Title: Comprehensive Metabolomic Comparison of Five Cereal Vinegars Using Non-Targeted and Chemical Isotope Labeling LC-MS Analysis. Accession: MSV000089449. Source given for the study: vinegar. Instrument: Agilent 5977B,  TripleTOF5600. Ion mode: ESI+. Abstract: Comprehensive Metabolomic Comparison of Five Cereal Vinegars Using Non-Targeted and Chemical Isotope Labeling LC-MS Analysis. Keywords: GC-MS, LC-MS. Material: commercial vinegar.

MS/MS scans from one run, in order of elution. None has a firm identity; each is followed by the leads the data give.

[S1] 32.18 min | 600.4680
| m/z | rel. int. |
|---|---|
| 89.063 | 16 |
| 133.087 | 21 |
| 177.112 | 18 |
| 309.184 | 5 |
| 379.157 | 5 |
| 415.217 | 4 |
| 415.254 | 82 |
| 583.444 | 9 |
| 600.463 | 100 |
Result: Neutral losses: NH3 to 583.444. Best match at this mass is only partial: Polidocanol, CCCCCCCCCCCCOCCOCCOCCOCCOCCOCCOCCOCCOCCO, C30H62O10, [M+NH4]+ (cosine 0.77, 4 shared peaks).

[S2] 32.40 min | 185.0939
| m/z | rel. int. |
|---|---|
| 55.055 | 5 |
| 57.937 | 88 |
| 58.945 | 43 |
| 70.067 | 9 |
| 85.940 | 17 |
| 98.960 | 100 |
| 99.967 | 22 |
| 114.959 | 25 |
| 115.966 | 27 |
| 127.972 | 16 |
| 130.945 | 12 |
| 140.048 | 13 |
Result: Likely inorganic or metal-containing ion.

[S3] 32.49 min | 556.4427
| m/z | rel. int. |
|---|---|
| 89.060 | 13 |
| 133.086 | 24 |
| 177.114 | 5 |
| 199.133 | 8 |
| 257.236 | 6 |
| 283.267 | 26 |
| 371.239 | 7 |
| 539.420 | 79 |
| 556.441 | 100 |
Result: Neutral losses: NH3 to 539.420. Tentative composition C28H62NO9+. The call may need more than this one scan.

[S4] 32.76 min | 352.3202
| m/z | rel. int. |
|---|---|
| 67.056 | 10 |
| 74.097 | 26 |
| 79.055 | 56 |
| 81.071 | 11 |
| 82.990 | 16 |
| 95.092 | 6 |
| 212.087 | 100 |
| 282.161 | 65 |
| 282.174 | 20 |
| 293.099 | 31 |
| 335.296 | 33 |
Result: Tentative composition C22H42NO2+. A better scan would help confirm this.

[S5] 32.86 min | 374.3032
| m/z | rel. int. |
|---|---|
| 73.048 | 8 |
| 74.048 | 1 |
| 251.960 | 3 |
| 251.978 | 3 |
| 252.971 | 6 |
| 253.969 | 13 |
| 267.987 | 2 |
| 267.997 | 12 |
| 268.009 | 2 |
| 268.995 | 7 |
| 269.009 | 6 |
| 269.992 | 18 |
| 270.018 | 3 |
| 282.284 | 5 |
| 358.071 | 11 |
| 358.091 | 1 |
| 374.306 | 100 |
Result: Tentative composition C22H41NNaO2+. This ion alone may not settle the call.

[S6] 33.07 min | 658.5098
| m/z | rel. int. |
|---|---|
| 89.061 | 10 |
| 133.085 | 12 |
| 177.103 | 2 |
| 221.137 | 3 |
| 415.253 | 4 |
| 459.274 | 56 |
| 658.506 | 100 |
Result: Tentative composition C33H72NO11+. A better scan would help confirm this.

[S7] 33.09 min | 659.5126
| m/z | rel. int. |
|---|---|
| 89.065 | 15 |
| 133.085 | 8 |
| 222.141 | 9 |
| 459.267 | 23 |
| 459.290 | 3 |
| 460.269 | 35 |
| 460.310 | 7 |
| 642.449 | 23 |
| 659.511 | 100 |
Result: Tentative composition C33H72NO11+. The selected precursor is its M+1 isotope peak.

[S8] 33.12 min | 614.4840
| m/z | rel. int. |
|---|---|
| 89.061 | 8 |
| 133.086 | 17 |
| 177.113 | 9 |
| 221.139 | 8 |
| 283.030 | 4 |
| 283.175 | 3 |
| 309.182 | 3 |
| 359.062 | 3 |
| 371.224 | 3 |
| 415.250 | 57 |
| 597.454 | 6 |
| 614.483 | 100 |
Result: Main product ions: 177.113 C8H17O4+, 133.086 C6H13O3+, 89.061 C4H9O2+. Ion C31H68NO10+, likely [M+NH4]+ of C31H64O10; structure open.

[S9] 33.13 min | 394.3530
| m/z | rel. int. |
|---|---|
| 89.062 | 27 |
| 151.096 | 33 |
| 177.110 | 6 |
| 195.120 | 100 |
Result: The ion is C21H48NO5+. A better scan would help confirm this. Some main peaks are unassigned, so the spectrum may be mixed.

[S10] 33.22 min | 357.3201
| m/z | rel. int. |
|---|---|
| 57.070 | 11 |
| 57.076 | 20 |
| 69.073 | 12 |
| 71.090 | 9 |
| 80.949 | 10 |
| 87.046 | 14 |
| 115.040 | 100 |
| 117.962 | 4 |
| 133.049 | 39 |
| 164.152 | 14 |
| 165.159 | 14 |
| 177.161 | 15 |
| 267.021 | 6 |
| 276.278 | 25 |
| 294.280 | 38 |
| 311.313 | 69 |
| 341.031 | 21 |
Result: Tentative composition C21H42NO3+. The selected precursor is its M+1 isotope peak.

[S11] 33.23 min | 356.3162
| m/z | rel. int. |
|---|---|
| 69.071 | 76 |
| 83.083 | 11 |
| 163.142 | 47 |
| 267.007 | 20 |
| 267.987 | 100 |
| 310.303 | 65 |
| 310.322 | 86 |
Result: The ion is C21H42NO3+.

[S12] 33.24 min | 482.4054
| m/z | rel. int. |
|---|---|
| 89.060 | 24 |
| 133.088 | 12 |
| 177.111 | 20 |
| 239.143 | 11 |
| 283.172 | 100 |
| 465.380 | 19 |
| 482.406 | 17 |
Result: Neutral losses: NH3 to 465.380. Ion C25H56NO7+, likely [M+NH4]+ of C25H52O7; structure open.

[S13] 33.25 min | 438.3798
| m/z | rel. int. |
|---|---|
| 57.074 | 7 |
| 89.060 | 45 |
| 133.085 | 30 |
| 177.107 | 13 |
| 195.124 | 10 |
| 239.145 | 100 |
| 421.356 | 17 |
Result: Ion C23H52NO6+, likely [M+NH4]+ of C23H48O6; structure open.

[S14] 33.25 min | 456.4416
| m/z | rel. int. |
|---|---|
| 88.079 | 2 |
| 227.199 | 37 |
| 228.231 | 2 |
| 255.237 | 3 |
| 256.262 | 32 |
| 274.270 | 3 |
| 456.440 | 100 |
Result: Fragments: 256.262 C16H34NO+, 228.231 C14H30NO+, 227.199 C14H27O2+. Tentative composition C28H58NO3+.

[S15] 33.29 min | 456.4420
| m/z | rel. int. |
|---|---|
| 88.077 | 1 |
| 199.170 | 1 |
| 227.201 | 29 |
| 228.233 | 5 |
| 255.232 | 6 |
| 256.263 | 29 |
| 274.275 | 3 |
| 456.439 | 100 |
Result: Tentative composition C28H58NO3+.

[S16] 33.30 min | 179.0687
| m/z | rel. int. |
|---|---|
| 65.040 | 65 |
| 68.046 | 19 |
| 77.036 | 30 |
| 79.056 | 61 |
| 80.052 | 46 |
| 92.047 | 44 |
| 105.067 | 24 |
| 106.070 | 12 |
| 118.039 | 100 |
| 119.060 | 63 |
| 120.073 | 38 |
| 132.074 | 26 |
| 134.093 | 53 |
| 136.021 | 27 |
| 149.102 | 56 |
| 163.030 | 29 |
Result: The ion is C10H11O3+. A better scan would help confirm this. Some main peaks are unassigned, so the spectrum may be mixed.

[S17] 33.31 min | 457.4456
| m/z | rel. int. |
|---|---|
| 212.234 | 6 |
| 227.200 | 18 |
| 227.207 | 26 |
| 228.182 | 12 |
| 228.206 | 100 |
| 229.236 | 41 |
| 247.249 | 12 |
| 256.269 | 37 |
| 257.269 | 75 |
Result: Tentative composition C28H58NO3+. The selected precursor is its M+1 isotope peak.

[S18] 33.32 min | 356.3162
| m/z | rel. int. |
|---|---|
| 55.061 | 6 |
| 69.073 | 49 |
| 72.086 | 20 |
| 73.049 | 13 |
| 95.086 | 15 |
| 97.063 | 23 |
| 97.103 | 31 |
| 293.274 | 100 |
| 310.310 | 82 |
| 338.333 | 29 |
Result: Neutral losses: CH2O2 to 310.310. Tentative composition C21H42NO3+. A better scan would help confirm this.

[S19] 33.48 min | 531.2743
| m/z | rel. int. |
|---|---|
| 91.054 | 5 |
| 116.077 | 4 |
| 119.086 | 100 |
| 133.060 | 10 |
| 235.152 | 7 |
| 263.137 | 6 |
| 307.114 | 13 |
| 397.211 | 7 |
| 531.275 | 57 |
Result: Tentative composition C33H39O6+. This ion alone may not settle the call.

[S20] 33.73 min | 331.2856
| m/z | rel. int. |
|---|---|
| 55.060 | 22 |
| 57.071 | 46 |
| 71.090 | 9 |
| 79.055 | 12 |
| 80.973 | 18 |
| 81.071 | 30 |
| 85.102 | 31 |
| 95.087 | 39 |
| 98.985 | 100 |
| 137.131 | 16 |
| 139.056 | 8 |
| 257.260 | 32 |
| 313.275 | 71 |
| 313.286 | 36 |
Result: Neutral losses: H2O to 313.275. Tentative composition C19H39O4+.

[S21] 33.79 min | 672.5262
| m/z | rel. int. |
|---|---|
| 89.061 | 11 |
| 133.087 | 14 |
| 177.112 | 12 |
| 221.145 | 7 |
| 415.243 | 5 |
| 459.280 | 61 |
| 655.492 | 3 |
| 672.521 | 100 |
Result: Assigned ions: 459.280 C20H43O11+, 177.112 C8H17O4+, 133.087 C6H13O3+, 89.061 C4H9O2+. Tentative composition C34H74NO11+.

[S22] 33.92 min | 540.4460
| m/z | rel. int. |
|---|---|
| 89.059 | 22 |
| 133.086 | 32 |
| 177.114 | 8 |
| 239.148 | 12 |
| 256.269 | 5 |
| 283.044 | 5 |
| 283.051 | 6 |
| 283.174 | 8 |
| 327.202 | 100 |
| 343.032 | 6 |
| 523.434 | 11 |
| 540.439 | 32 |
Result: Main product ions: 327.202 C14H31O8+, 239.148 C10H23O6+. Tentatively CCCCCCCCCCCCCCOCCOCCOCCOCCOCCOCCOCCO or a related isomer (C28H58O8, [M+NH4]+).
Candidates for C28H58O8 [M+NH4]+, with the chance of each: CCCCCCCCCCCCCCOCCOCCOCCOCCOCCOCCOCCO 56%; not listed 44%
